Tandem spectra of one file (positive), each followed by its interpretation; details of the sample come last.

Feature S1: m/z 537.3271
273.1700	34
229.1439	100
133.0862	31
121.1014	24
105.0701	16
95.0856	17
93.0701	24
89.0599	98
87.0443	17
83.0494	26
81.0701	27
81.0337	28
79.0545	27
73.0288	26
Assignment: Best ion formula, uncertain: C26H49O11+. This ion alone may not settle the call. tR 4.3 min.
Fragment ions: 73.0288 = C3H5O2+; 79.0545 = C6H7+; 81.0337 = C5H5O+; 81.0701 = C6H9+; 83.0494 = C5H7O+; 87.0443 = C4H7O2+; 89.0599 = C4H9O2+; 93.0701 = C7H9+; 95.0856 = C7H11+; 105.0701 = C8H9+; 121.1014 = C9H13+; 229.1439 = C12H21O4+; 273.1700 = C14H25O5+

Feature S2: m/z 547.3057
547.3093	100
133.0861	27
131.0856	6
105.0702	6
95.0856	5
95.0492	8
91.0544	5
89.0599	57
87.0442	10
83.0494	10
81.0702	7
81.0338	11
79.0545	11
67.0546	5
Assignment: Fragments with one fitting formula: 131.0856 C10H11+, 105.0702 C8H9+, 95.0856 C7H11+, 95.0492 C6H7O+, 91.0544 C7H7+, 89.0599 C4H9O2+, 87.0442 C4H7O2+, 83.0494 C5H7O+, 81.0702 C6H9+, 81.0338 C5H5O+, 79.0545 C6H7+, 67.0546 C5H7+. Possible markers: 89.0599 (polyethylene glycol unit). tR 4.2 min.

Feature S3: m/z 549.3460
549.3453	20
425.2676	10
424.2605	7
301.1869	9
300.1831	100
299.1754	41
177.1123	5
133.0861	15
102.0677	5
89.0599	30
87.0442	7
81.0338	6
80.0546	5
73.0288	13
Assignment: Fragments with one fitting formula: 89.0599 C4H9O2+, 87.0442 C4H7O2+, 81.0338 C5H5O+, 73.0288 C3H5O2+. Possible markers: 89.0599 (polyethylene glycol unit). tR 4.3 min.

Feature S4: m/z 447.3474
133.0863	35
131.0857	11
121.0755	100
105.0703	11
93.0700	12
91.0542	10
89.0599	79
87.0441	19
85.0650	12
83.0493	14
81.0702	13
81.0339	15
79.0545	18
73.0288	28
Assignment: Fragments with one fitting formula: 131.0857 C10H11+, 121.0755 C7H9N2+, 105.0703 C8H9+, 93.0700 C7H9+, 91.0542 C7H7+, 89.0599 C4H9O2+, 87.0441 C4H7O2+, 85.0650 C5H9O+, 83.0493 C5H7O+, 81.0702 C6H9+, 81.0339 C5H5O+, 79.0545 C6H7+, 73.0288 C3H5O2+. Possible markers: 89.0599 (polyethylene glycol unit). tR 4.3 min.

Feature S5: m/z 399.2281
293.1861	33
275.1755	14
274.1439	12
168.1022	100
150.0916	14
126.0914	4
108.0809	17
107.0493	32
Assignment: C23H31N2O4+; most likely C23H30N2O4 as [M+H]+. No structure assigned. tR 4.3 min.
Fragment ions: 107.0493 = C7H7O+; 108.0809 = C7H10N+; 126.0914 = C7H12NO+; 150.0916 = C9H12NO+; 168.1022 = C9H14NO2+; 274.1439 = C16H20NO3+ loss of C7H11NO; 275.1755 = C16H23N2O2+ loss of C7H8O2; 293.1861 = C16H25N2O3+ loss of C7H6O

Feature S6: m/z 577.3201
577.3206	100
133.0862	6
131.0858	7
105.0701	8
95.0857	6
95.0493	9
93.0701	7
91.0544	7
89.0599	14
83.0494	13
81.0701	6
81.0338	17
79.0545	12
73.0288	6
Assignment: Tentatively O=C(CCCCCCCCC(=O)OCCOCCOCCOCCO)OCCOCCOCCOCCO or a related isomer (C26H50O12, [M+Na]+). This ion alone may not settle the call. tR 4.3 min.
Fragment ions: 73.0288 = C3H5O2+; 79.0545 = C6H7+; 81.0338 = C5H5O+; 81.0701 = C6H9+; 83.0494 = C5H7O+; 89.0599 = C4H9O2+; 91.0544 = C7H7+; 93.0701 = C7H9+; 95.0493 = C6H7O+; 95.0857 = C7H11+; 105.0701 = C8H9+; 131.0858 = C10H11+; 577.3206 = C26H50NaO12+ precursor

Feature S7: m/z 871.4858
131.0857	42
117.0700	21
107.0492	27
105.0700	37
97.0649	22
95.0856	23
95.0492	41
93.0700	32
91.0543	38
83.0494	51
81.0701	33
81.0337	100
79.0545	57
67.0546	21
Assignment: Fragments with one fitting formula: 131.0857 C10H11+, 117.0700 C9H9+, 107.0492 C7H7O+, 105.0700 C8H9+, 97.0649 C6H9O+, 95.0856 C7H11+, 95.0492 C6H7O+, 93.0700 C7H9+, 91.0543 C7H7+, 83.0494 C5H7O+, 81.0701 C6H9+, 81.0337 C5H5O+, 79.0545 C6H7+, 67.0546 C5H7+. Possible markers: 91.0543 (benzyl or tropylium). tR 4.3 min.

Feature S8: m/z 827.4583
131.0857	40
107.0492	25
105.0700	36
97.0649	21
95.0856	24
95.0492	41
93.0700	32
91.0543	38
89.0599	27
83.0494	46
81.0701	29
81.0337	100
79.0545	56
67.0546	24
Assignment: Fragments with one fitting formula: 131.0857 C10H11+, 107.0492 C7H7O+, 105.0700 C8H9+, 97.0649 C6H9O+, 95.0856 C7H11+, 95.0492 C6H7O+, 93.0700 C7H9+, 91.0543 C7H7+, 89.0599 C4H9O2+, 83.0494 C5H7O+, 81.0701 C6H9+, 81.0337 C5H5O+, 79.0545 C6H7+, 67.0546 C5H7+. Possible markers: 91.0543 (benzyl or tropylium), 89.0599 (polyethylene glycol unit). tR 4.2 min.

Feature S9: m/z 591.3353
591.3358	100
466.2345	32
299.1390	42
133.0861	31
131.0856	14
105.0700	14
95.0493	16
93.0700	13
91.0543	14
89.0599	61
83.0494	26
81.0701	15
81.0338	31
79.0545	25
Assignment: Best ion formula, uncertain: C27H52NaO12+. This ion alone may not settle the call. tR 4.3 min.
Fragment ions: 79.0545 = C6H7+; 81.0338 = C5H5O+; 81.0701 = C6H9+; 83.0494 = C5H7O+; 89.0599 = C4H9O2+; 91.0543 = C7H7+; 93.0700 = C7H9+; 95.0493 = C6H7O+; 105.0700 = C8H9+; 131.0856 = C10H11+; 591.3358 = C27H52NaO12+ precursor

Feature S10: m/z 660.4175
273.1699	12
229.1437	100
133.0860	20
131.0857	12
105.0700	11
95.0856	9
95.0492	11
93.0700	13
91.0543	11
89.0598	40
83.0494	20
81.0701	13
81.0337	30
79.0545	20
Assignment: C30H62NO14+; most likely C30H58O14 as [M+NH4]+. No structure assigned. tR 4.4 min.
Fragment ions: 79.0545 = C6H7+; 81.0337 = C5H5O+; 81.0701 = C6H9+; 83.0494 = C5H7O+; 89.0598 = C4H9O2+; 91.0543 = C7H7+; 93.0700 = C7H9+; 95.0492 = C6H7O+; 95.0856 = C7H11+; 105.0700 = C8H9+; 131.0857 = C10H11+; 229.1437 = C12H21O4+; 273.1699 = C14H25O5+
Candidates for C30H58O14 [M+NH4]+, with the chance of each: O=C(O)CCCCCCCCC(=O)OCCOCCOCCOCCOCCOCCOCCOCCOCCOCCO (in silico) 13%; something else 87%

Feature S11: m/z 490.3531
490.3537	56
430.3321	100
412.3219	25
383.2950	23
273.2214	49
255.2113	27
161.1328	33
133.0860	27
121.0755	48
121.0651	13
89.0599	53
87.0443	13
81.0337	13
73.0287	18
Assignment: C29H48NO5+; most likely C29H47NO5 as [M+H]+. No structure assigned. tR 4.4 min.
Fragment ions: 73.0287 = C3H5O2+; 81.0337 = C5H5O+; 87.0443 = C4H7O2+; 121.0651 = C8H9O+; 161.1328 = C12H17+; 255.2113 = C19H27+; 273.2214 = C19H29O+; 383.2950 = C26H39O2+ loss of C3H9NO3; 412.3219 = C27H42NO2+ loss of C2H6O3; 430.3321 = C27H44NO3+ loss of C2H4O2; 490.3537 = C29H48NO5+ precursor
Candidates for C29H47NO5 [M+H]+, with the chance of each: CC(=O)OC1CC(CO)CNC12OC1CC3C4CCC5CC(O)CCC5(C)C4CCC3(C)C1C2C (in silico) 11%; CC(=O)OC1CCC2(C)C(CCC3C2CCC2(C)C3CC3OC4(NCC(CO)CC4O)C(C)C32)C1 (in silico) 3%; CC(=O)OC1CC2C3CCC4C(=O)C(O)CCC4(C)C3CCC2(C)C1C(C)C1NCC(C)CC1O 3%; something else 83%

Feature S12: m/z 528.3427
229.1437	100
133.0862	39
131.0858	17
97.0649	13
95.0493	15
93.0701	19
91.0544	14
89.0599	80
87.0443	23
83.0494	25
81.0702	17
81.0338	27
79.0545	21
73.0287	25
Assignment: Fragments with one fitting formula: 131.0858 C10H11+, 97.0649 C6H9O+, 95.0493 C6H7O+, 93.0701 C7H9+, 91.0544 C7H7+, 89.0599 C4H9O2+, 87.0443 C4H7O2+, 83.0494 C5H7O+, 81.0702 C6H9+, 81.0338 C5H5O+, 79.0545 C6H7+, 73.0287 C3H5O2+. Possible markers: 89.0599 (polyethylene glycol unit). tR 4.3 min.

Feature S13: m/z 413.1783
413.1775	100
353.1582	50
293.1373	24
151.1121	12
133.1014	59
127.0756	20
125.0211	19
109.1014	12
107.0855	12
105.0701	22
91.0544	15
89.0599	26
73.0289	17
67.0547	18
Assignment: Precursor loses C2H4O2 to 353.1582. Fragments with one fitting formula: 151.1121 C10H15O+, 127.0756 C7H11O2+, 109.1014 C8H13+, 107.0855 C8H11+, 105.0701 C8H9+, 91.0544 C7H7+, 89.0599 C4H9O2+, 73.0289 C3H5O2+, 67.0547 C5H7+. Possible markers: 91.0544 (benzyl or tropylium), 89.0599 (polyethylene glycol unit). Candidate ion formulas, none certain: C18H30NaO9+ (score 0.34, explains 100%). tR 4.3 min.

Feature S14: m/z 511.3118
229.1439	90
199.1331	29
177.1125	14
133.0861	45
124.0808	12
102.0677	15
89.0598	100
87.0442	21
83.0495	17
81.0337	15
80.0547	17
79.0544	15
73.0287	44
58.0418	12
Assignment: Best ion formula, uncertain: C24H47O11+. tR 4.3 min.
Fragment ions: 73.0287 = C3H5O2+; 79.0544 = C6H7+; 81.0337 = C5H5O+; 83.0495 = C5H7O+; 87.0442 = C4H7O2+; 89.0598 = C4H9O2+; 199.1331 = C11H19O3+; 229.1439 = C12H21O4+

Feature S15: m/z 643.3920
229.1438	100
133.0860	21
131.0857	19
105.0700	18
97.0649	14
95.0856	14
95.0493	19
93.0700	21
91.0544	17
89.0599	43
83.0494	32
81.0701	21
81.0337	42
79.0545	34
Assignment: Best ion formula, uncertain: C30H59O14+. This ion alone may not settle the call. tR 4.4 min.
Fragment ions: 79.0545 = C6H7+; 81.0337 = C5H5O+; 81.0701 = C6H9+; 83.0494 = C5H7O+; 89.0599 = C4H9O2+; 91.0544 = C7H7+; 93.0700 = C7H9+; 95.0493 = C6H7O+; 95.0856 = C7H11+; 97.0649 = C6H9O+; 105.0700 = C8H9+; 131.0857 = C10H11+; 229.1438 = C12H21O4+

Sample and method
Species: Homo sapiens
Instrument: Q Exactive
Sample metadata: method: C18 RP-UHPLC Q Exactive positive; material: feces; swab type: S1; extract: 50% methanol
Data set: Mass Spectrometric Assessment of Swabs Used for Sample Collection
